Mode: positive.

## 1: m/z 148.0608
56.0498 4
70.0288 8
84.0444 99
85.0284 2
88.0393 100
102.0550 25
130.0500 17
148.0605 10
Tentatively glutamic acid, NC(CCC(=O)O)C(=O)O (C5H9NO4, [M+H]+). Class: Carboxylic acids and derivatives. Confidence 0.51. tR 1.1 min.
Ranked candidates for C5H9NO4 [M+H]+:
glutamic acid, NC(CCC(=O)O)C(=O)O, p=0.51
CC(N)(CC(=O)O)C(=O)O, p=0.08
3-Aminopentanedioic acid, NC(CC(=O)O)CC(=O)O, p=0.07
N-methyl-d-aspartic acid, CNC(CC(=O)O)C(=O)O, p=0.03
none of these, p=0.31
Assigned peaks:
56.0498 = C3H6N+ (loss of C2H4O4)
70.0288 = C3H4NO+ (loss of C2H6O3)
84.0444 = C4H6NO+ (loss of CH2O2 + H2O)
88.0393 = C3H6NO2+ (loss of C2H4O2)
102.0550 = C4H8NO2+ (loss of CH2O2)
130.0500 = C5H8NO3+ (loss of H2O)
148.0605 = precursor

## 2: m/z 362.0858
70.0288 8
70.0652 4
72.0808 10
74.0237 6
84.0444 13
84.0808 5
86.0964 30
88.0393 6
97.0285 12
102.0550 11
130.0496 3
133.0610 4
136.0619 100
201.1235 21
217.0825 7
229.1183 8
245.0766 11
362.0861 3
Ion C11H17N5O7P+, likely [M+H]+ of C11H16N5O7P; structure open. Confidence 0.90. tR 1.5 min.
Ranked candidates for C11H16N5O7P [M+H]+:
COP(=O)(O)OCC1OC(n2cnc3c(N)ncnc32)C(O)C1O, p=0.21
2'-O-methyladenosine 5'-monophosphate, COC1C(O)C(COP(=O)(O)O)OC1n1cnc2c(N)ncnc21, p=0.04
none of these, p=0.75
Assigned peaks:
70.0288 = C3H4NO+
70.0652 = C4H8N+
72.0808 = C4H10N+
74.0237 = C2H4NO2+
84.0444 = C4H6NO+
84.0808 = C5H10N+
86.0964 = C5H12N+
88.0393 = C3H6NO2+
97.0285 = C5H5O2+
102.0550 = C4H8NO2+
136.0619 = C5H6N5+
201.1235 = C9H17N2O3+
229.1183 = C10H17N2O4+
362.0861 = precursor

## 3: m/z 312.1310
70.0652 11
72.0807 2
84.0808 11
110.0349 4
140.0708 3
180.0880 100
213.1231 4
[M+H]+ of C12H17N5O5; probably N2,N2-Dimethylguanosine, CN(C)c1nc2c(ncn2C2OC(CO)C(O)C2O)c(=O)[nH]1 or a near isomer. Class: Purine nucleosides. Confidence 0.75. tR 1.8 min.
Ranked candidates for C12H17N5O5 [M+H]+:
N2,N2-Dimethylguanosine, CN(C)c1nc2c(ncn2C2OC(CO)C(O)C2O)c(=O)[nH]1, p=0.19
none of these, p=0.81
Assigned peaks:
70.0652 = C4H8N+
84.0808 = C5H10N+
180.0880 = C7H10N5O+
213.1231 = C10H17N2O3+ (loss of C2HN3O2)

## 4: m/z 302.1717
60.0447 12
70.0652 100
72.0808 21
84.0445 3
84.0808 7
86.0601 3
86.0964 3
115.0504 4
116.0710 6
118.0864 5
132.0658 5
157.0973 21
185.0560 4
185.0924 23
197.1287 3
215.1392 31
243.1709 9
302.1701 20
[M+H]+ of C13H23N3O5; probably Ser-Pro-Val, CC(C)C(NC(=O)C1CCCN1C(=O)C(N)CO)C(=O)O or a near isomer. Class: Carboxylic acids and derivatives. Confidence 0.71. tR 1.8 min.
Ranked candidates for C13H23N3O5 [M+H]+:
Ser-Pro-Val, CC(C)C(NC(=O)C1CCCN1C(=O)C(N)CO)C(=O)O, p=0.71
none of these, p=0.29
Assigned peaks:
60.0447 = C2H6NO+
70.0652 = C4H8N+
72.0808 = C4H10N+
84.0808 = C5H10N+
116.0710 = C5H10NO2+
118.0864 = C5H12NO2+
132.0658 = C5H10NO3+
157.0973 = C7H13N2O2+
185.0560 = C7H9N2O4+
185.0924 = C8H13N2O3+
215.1392 = C10H19N2O3+ (loss of C3H5NO2)
243.1709 = C12H23N2O3+ (loss of CHNO2)
302.1701 = precursor

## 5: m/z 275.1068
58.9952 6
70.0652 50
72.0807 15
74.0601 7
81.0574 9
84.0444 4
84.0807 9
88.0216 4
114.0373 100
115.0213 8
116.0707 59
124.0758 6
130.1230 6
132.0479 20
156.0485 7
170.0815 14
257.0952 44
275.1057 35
Ion C11H19N2O4S+, likely [M+H]+ of C11H18N2O4S; structure open. Class: Carboxylic acids and derivatives. Confidence 0.77. tR 2.9 min.
Assigned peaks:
58.9952 = C2H3S+
70.0652 = C4H8N+
72.0807 = C4H10N+
74.0601 = C3H8NO+
84.0444 = C4H6NO+
84.0807 = C5H10N+
88.0216 = C3H6NS+
114.0373 = C5H8NS+
115.0213 = C5H7OS+
116.0707 = C5H10NO2+
124.0758 = C7H10NO+
130.1230 = C7H16NO+
132.0479 = C5H10NOS+
156.0485 = C7H10NOS+
170.0815 = C8H12NO3+
257.0952 = C11H17N2O3S+ (loss of H2O)
275.1057 = precursor

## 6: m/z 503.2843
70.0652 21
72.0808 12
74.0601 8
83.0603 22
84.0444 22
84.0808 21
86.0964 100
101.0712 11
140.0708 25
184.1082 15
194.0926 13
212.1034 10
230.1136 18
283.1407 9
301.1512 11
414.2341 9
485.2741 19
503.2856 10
Ion C21H39N6O8+, likely [M+H]+ of C21H38N6O8; structure open. Confidence 0.79. tR 3.2 min.
Ranked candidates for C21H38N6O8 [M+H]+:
CC(C)CC(NC(=O)C(C)NC(=O)C(NC(=O)C(N)CCC(N)=O)C(C)O)C(=O)NC(C)C(=O)O (in silico), p=0.12
none of these, p=0.88
Assigned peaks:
70.0652 = C4H8N+
72.0808 = C4H10N+
74.0601 = C3H8NO+
83.0603 = C4H7N2+
84.0444 = C4H6NO+
84.0808 = C5H10N+
86.0964 = C5H12N+
101.0712 = C4H9N2O+
140.0708 = C7H10NO2+
184.1082 = C8H14N3O2+
194.0926 = C9H12N3O2+
212.1034 = C9H14N3O3+
230.1136 = C9H16N3O4+
283.1407 = C12H19N4O4+
301.1512 = C12H21N4O5+
414.2341 = C18H32N5O6+ (loss of C3H7NO2)
503.2856 = precursor

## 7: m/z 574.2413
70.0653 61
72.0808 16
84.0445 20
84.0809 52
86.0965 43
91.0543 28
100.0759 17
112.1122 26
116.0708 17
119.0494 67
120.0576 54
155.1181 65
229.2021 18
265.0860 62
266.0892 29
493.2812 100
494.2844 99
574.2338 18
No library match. No confident formula. Losses from the precursor: SO3 to 494.2844. Low-mass fragments fit 155.1181 C8H15N2O+, 116.0708 C5H10NO2+, 112.1122 C7H14N+, 100.0759 C5H10NO+, 91.0543 C7H7+, 86.0965 C5H12N+, 84.0809 C5H10N+, 84.0445 C4H6NO+, 72.0808 C4H10N+, 70.0653 C4H8N+. tR 3.5 min.

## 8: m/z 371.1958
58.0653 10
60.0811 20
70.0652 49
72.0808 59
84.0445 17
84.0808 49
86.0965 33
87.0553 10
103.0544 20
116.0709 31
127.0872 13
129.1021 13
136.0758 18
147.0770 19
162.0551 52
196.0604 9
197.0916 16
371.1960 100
Ion C21H27N2O4+, likely [M]+ of C21H27N2O4; structure open. This scan alone may not settle the call. Confidence 0.71. tR 3.6 min.
Ranked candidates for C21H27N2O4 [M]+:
C[N+](C)(C)C(Cc1ccccc1)C(=O)NC(Cc1ccc(O)cc1)C(=O)O (in silico), p=0.12
none of these, p=0.88
Assigned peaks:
58.0653 = C3H8N+
60.0811 = C3H10N+
70.0652 = C4H8N+
72.0808 = C4H10N+
84.0445 = C4H6NO+
84.0808 = C5H10N+
86.0965 = C5H12N+
87.0553 = C3H7N2O+
103.0544 = C8H7+
116.0709 = C5H10NO2+
127.0872 = C6H11N2O+
129.1021 = C6H13N2O+
136.0758 = C8H10NO+
147.0770 = C5H11N2O3+
162.0551 = C9H8NO2+
196.0604 = C9H10NO4+
197.0916 = C9H13N2O3+
371.1960 = precursor

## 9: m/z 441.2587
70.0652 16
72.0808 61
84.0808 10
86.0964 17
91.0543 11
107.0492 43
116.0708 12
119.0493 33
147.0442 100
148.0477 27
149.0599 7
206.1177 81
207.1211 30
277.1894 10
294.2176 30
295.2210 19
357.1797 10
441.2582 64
Ion C25H34N3O4+, likely [M+H]+ of C25H33N3O4; structure open. The selected precursor is its M+1 isotope peak. Confidence 0.78. tR 3.8 min.

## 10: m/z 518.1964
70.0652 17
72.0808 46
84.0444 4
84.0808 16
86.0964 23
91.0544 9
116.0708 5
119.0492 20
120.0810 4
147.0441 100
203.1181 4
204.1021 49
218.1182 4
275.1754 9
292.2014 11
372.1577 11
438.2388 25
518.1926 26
Ion C25H32N3O7S+, likely [M+H]+ of C25H31N3O7S; structure open. Confidence 0.75. tR 3.8 min.
Assigned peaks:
70.0652 = C4H8N+
72.0808 = C4H10N+
84.0444 = C4H6NO+
84.0808 = C5H10N+
86.0964 = C5H12N+
91.0544 = C7H7+
116.0708 = C5H10NO2+
119.0492 = C8H7O+
147.0441 = C9H7O2+
203.1181 = C12H15N2O+
204.1021 = C12H14NO2+
275.1754 = C16H23N2O2+
292.2014 = C16H26N3O2+
372.1577 = C16H26N3O5S+
438.2388 = C25H32N3O4+ (loss of SO3)
518.1926 = precursor

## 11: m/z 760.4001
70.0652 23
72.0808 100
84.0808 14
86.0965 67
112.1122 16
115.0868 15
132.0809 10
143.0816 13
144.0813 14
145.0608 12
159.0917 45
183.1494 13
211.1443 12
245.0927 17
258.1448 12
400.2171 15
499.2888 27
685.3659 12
Ion C35H54N9O10+, likely [M+H]+ of C35H53N9O10; structure open. Confidence 0.75. tR 4.3 min.
Assigned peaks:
70.0652 = C4H8N+
72.0808 = C4H10N+
84.0808 = C5H10N+
86.0965 = C5H12N+
112.1122 = C7H14N+
115.0868 = C5H11N2O+
132.0809 = C9H10N+
143.0816 = C6H11N2O2+
144.0813 = C10H10N+
145.0608 = C5H9N2O3+
159.0917 = C10H11N2+
183.1494 = C10H19N2O+
211.1443 = C11H19N2O2+
245.0927 = C13H13N2O3+
258.1448 = C11H20N3O4+
400.2171 = C16H34NO10+
685.3659 = C33H49N8O8+ (loss of C2H5NO2)

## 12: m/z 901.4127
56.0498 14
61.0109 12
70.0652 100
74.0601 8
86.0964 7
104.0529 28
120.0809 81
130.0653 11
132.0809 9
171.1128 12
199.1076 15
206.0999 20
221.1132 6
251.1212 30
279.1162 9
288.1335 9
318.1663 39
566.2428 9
Best ion formula, uncertain: C42H61N8O12S+. Confidence 0.69. tR 4.3 min.
Ranked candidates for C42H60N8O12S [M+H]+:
CSCCC(N)C(=O)NC(Cc1ccccc1)C(=O)NC(C)C(=O)NC(CO)C(=O)NC(Cc1ccccc1)C(=O)N1CCCC1C(=O)NC(C(=O)NC(C(=O)O)C(C)O)C(C)O (in silico), p=0.12
none of these, p=0.88
Assigned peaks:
56.0498 = C3H6N+
61.0109 = C2H5S+
70.0652 = C4H8N+
74.0601 = C3H8NO+
86.0964 = C5H12N+
104.0529 = C4H10NS+
120.0809 = C8H10N+
130.0653 = C9H8N+
132.0809 = C9H10N+
171.1128 = C8H15N2O2+
221.1132 = C8H17N2O5+

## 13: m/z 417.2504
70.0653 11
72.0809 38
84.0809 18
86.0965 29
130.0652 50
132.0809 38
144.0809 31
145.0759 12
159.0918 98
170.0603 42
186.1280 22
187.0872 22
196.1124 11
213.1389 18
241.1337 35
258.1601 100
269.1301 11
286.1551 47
Tentatively CCC(C)C(NC(=O)C(NC(=O)C(N)Cc1c[nH]c2ccccc12)C(C)C)C(=O)O or a related isomer (C22H32N4O4, [M+H]+). Confidence 0.52. tR 4.5 min.
Ranked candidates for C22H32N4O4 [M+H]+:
CCC(C)C(NC(=O)C(NC(=O)C(N)Cc1c[nH]c2ccccc12)C(C)C)C(=O)O, p=0.37
CC(C)CC(NC(=O)C(NC(=O)C(N)Cc1c[nH]c2ccccc12)C(C)C)C(=O)O, p=0.17
none of these, p=0.46
Assigned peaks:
70.0653 = C4H8N+
72.0809 = C4H10N+
84.0809 = C5H10N+
86.0965 = C5H12N+
130.0652 = C9H8N+
132.0809 = C9H10N+
144.0809 = C10H10N+
145.0759 = C9H9N2+
159.0918 = C10H11N2+
170.0603 = C11H8NO+
186.1280 = C13H16N+
187.0872 = C11H11N2O+
196.1124 = C14H14N+
213.1389 = C14H17N2+
241.1337 = C15H17N2O+
258.1601 = C15H20N3O+
286.1551 = C16H20N3O2+

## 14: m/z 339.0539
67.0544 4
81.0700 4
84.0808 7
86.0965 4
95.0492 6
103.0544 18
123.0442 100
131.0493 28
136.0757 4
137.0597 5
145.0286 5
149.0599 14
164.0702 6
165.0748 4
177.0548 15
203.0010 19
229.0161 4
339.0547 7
Ion C15H15O7S+, likely [M+H]+ of C15H14O7S; structure open. Confidence 0.72. tR 4.5 min.
Ranked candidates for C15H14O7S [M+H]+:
O=S(=O)(O)Oc1cc(C2CCc3ccc(O)cc3O2)ccc1O (in silico), p=0.05
O=S(=O)(O)Oc1cccc(C2Oc3cc(O)ccc3CC2O)c1, p=0.05
O=S(=O)(O)Oc1ccc2c(c1)OC(c1ccc(O)c(O)c1)CC2 (in silico), p=0.04
none of these, p=0.86
Assigned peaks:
67.0544 = C5H7+
81.0700 = C6H9+
95.0492 = C6H7O+
103.0544 = C8H7+
123.0442 = C7H7O2+
131.0493 = C9H7O+
137.0597 = C8H9O2+
145.0286 = C9H5O2+
149.0599 = C9H9O2+
177.0548 = C10H9O3+
203.0010 = C7H7O5S+
339.0547 = precursor

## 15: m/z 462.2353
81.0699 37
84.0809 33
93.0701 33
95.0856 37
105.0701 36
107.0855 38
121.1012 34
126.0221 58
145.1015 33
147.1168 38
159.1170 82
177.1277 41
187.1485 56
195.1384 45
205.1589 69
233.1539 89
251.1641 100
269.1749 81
Best ion formula, uncertain: C21H36NO10+. The call may need more than this one scan. Confidence 0.56. tR 4.6 min.
Assigned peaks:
81.0699 = C6H9+
93.0701 = C7H9+
95.0856 = C7H11+
105.0701 = C8H9+
107.0855 = C8H11+
121.1012 = C9H13+
145.1015 = C11H13+
147.1168 = C11H15+
159.1170 = C12H15+
177.1277 = C12H17O+
187.1485 = C14H19+
195.1384 = C12H19O2+
205.1589 = C14H21O+
233.1539 = C15H21O2+
251.1641 = C15H23O3+
269.1749 = C15H25O4+

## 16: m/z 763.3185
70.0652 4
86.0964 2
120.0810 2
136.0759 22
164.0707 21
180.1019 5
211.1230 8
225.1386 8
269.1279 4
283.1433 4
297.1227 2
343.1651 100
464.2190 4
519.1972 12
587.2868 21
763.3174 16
Best ion formula, uncertain: C39H47N4O12+. Class: Tetrapyrroles and derivatives. Confidence 0.72. tR 4.7 min.
Assigned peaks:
136.0759 = C8H10NO+
164.0707 = C9H10NO2+
180.1019 = C10H14NO2+
211.1230 = C14H15N2+
225.1386 = C15H17N2+
283.1433 = C17H19N2O2+
343.1651 = C19H23N2O4+
464.2190 = C26H30N3O5+
519.1972 = C25H31N2O10+
587.2868 = C33H39N4O6+
763.3174 = precursor

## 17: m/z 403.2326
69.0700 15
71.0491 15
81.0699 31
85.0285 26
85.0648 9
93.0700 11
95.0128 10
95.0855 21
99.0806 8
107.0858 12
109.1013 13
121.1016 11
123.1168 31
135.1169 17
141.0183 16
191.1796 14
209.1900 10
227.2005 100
Best ion formula, uncertain: C20H35O8+. Confidence 0.69. tR 4.7 min.
Assigned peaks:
69.0700 = C5H9+
71.0491 = C4H7O+
81.0699 = C6H9+
85.0285 = C4H5O2+
85.0648 = C5H9O+
93.0700 = C7H9+
95.0128 = C5H3O2+
95.0855 = C7H11+
99.0806 = C6H11O+
107.0858 = C8H11+
109.1013 = C8H13+
121.1016 = C9H13+
123.1168 = C9H15+
135.1169 = C10H15+
141.0183 = C6H5O4+
191.1796 = C14H23+
209.1900 = C14H25O+
227.2005 = C14H27O2+

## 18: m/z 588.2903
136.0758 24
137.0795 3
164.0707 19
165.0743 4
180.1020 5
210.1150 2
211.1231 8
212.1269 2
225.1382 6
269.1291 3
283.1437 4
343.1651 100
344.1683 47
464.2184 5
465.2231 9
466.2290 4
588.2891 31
Ion C33H39N4O6+, likely [M+H]+ of C33H38N4O6; structure open. The selected precursor is its M+1 isotope peak. Confidence 0.92. tR 4.7 min.

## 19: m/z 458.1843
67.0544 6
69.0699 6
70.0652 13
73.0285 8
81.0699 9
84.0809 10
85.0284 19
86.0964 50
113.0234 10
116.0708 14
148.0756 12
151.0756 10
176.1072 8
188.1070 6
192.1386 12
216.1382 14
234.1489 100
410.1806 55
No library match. Candidate ion formulas, none certain: C21H32NO8S+ (100% of fragment height). Under C21H32NO8S+: fragments: 410.1806 C20H28NO8+, 234.1489 C14H20NO2+, 216.1382 C14H18NO+, 192.1386 C12H18NO+, 188.1070 C12H14NO+, 176.1072 C11H14NO+, 151.0756 C9H11O2+, 113.0234 C5H5O3+, 85.0284 C4H5O2+, 81.0699 C6H9+, 73.0285 C3H5O2+, 69.0699 C5H9+, 67.0544 C5H7+. Losses from the precursor: CH4S to 410.1806. tR 4.8 min.

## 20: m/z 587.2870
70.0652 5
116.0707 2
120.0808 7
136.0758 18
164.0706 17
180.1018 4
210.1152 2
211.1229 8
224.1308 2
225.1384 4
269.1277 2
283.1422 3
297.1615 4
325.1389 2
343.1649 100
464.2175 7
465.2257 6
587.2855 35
Tentatively Phycourobilin, C=CC1=C(C)C(CC2=NC(=Cc3[nH]c(CC4NC(=O)C(C)=C4C=C)c(C)c3CCC(=O)O)C(CCC(=O)O)=C2C)NC1=O (C33H38N4O6, [M+H]+). Class: Tetrapyrroles and derivatives. Confidence 0.61. tR 4.9 min.
Ranked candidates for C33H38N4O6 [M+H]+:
Phycourobilin, C=CC1=C(C)C(CC2=NC(=Cc3[nH]c(CC4NC(=O)C(C)=C4C=C)c(C)c3CCC(=O)O)C(CCC(=O)O)=C2C)NC1=O, p=0.61
none of these, p=0.39
Assigned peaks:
70.0652 = C4H8N+
120.0808 = C8H10N+
136.0758 = C8H10NO+
164.0706 = C9H10NO2+
180.1018 = C10H14NO2+
211.1229 = C14H15N2+
225.1384 = C15H17N2+
343.1649 = C19H23N2O4+
464.2175 = C26H30N3O5+
587.2855 = precursor

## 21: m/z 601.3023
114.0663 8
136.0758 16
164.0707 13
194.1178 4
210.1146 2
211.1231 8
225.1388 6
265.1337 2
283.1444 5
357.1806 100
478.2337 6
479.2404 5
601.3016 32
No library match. No confident formula. Low-mass fragments fit 136.0758 C8H10NO+, 114.0663 C4H8N3O+. tR 5.0 min.

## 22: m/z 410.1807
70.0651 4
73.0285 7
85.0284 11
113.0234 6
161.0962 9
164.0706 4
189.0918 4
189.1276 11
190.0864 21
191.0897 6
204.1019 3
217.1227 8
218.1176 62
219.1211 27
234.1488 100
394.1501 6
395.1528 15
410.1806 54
Best ion formula, uncertain: C20H28NO8+. Confidence 0.73. tR 5.1 min.
Assigned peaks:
70.0651 = C4H8N+
73.0285 = C3H5O2+
85.0284 = C4H5O2+
113.0234 = C5H5O3+
161.0962 = C11H13O+
189.1276 = C13H17O+
190.0864 = C11H12NO2+
217.1227 = C14H17O2+
218.1176 = C13H16NO2+
234.1488 = C14H20NO2+
394.1501 = C19H24NO8+ (loss of CH4)
410.1806 = precursor

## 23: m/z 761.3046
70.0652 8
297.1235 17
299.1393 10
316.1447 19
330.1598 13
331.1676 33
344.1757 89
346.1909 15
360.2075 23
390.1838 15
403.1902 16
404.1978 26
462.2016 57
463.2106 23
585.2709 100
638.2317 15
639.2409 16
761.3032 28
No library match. No confident formula. Losses from the precursor: C6H8O6 to 585.2709. Low-mass fragments fit 70.0652 C4H8N+. tR 5.1 min.

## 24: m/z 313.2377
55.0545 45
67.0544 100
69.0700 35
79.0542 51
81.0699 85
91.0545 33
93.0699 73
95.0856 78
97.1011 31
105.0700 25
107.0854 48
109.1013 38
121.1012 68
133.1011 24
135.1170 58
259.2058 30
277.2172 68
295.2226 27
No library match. No confident formula. Losses from the precursor: 2 H2O to 277.2172, 3 H2O to 259.2058. Low-mass fragments fit 135.1170 C10H15+, 121.1012 C9H13+, 109.1013 C8H13+, 107.0854 C8H11+, 105.0700 C8H9+, 97.1011 C7H13+, 95.0856 C7H11+, 93.0699 C7H9+, 91.0545 C7H7+, 81.0699 C6H9+, 79.0542 C6H7+, 69.0700 C5H9+, 67.0544 C5H7+, 55.0545 C4H7+. tR 5.3 min.

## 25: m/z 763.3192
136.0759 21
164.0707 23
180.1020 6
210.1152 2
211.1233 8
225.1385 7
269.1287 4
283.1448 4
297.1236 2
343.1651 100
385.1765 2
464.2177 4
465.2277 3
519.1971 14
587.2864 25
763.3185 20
Best ion formula, uncertain: C39H47N4O12+. Confidence 0.72. tR 5.4 min.
Assigned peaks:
136.0759 = C8H10NO+
164.0707 = C9H10NO2+
180.1020 = C10H14NO2+
211.1233 = C14H15N2+
225.1385 = C15H17N2+
343.1651 = C19H23N2O4+
464.2177 = C26H30N3O5+
519.1971 = C25H31N2O10+
587.2864 = C33H39N4O6+
763.3185 = precursor

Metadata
Source: Mus musculus
Instrument: Q Exactive
Study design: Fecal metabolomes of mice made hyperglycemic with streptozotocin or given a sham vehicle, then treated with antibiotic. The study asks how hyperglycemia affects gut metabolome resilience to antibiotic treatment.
This injection: strain: C57BL/6J; material: feces; method: Q Exactive
Title: Hyperglycemic Gut Antibiotic Resilience
Accession: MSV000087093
